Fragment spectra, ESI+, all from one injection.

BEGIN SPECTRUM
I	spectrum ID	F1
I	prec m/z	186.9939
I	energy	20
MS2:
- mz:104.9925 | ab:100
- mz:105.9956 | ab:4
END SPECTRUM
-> Likely salt cluster ion: C4H6O4Na3+. Retention 17.5 min.

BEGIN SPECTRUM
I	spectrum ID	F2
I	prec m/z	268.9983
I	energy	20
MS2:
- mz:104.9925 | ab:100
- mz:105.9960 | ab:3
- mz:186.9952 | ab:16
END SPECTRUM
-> Likely salt cluster ion: C6H9O6Na4+. Retention 17.5 min.

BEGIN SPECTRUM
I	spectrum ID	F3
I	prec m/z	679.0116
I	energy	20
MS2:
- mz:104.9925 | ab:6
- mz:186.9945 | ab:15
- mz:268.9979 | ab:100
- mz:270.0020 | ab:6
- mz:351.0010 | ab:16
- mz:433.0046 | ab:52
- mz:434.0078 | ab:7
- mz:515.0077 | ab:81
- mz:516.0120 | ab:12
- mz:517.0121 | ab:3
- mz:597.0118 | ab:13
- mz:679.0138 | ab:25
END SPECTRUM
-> Likely salt cluster ion: C16H24O16Na9+. Retention 17.5 min.

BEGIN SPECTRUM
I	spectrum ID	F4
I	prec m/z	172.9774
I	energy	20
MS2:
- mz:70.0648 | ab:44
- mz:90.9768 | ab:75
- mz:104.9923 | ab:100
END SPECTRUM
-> Likely salt cluster ion: C3H4O4Na3+. A better scan would help confirm this. Retention 17.5 min.

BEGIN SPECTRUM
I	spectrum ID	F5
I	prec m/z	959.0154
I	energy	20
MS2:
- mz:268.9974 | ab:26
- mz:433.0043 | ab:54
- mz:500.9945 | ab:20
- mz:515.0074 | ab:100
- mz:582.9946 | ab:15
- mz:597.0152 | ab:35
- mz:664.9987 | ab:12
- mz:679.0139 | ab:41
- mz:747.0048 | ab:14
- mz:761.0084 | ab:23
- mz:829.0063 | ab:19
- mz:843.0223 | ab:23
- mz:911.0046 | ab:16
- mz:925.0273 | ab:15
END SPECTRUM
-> Likely salt cluster ion: C22H35O23Na11K+. Retention 17.5 min.

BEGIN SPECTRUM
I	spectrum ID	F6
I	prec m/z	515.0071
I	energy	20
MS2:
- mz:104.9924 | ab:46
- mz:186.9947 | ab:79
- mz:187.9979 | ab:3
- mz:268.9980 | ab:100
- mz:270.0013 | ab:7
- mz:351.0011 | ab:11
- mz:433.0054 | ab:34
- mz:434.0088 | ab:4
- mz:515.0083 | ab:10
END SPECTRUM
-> Likely salt cluster ion: C12H18O12Na7+. A better scan would help confirm this. Retention 17.5 min.

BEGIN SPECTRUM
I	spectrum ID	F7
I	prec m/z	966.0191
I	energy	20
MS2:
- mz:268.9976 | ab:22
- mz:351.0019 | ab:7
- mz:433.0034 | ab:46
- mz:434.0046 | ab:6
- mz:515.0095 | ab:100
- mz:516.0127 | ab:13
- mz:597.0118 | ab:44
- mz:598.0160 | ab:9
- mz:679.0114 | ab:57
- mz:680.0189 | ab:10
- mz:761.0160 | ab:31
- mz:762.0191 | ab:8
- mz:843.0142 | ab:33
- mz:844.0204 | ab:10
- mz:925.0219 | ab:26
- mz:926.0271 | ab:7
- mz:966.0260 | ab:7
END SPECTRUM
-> Reads as multiply charged ion. Another ion of the same compound would help confirm this. Retention 17.5 min.

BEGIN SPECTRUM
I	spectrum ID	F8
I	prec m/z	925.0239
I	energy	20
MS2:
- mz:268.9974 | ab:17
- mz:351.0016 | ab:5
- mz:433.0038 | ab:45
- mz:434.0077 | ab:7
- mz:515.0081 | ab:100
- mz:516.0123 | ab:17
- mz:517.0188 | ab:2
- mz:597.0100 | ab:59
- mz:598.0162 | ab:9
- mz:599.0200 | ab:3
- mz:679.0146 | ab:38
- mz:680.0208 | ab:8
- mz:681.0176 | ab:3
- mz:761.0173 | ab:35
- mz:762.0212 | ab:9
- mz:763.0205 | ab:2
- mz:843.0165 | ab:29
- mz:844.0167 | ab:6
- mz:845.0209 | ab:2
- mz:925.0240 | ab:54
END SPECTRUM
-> Likely salt cluster ion: C22H33O22Na12+. Retention 17.5 min.

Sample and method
Organism: Homo sapiens
MS platform: Bruker Impact II QqTOF
Method: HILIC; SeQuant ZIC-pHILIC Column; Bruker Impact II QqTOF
Material: serum
Clinical group: decompensated NAFLD-related cirrhosis
Run details: chromatography: HILIC; SeQuant ZIC-pHILIC Column
Project: Cirrhosis-related metabolomics study
Accession: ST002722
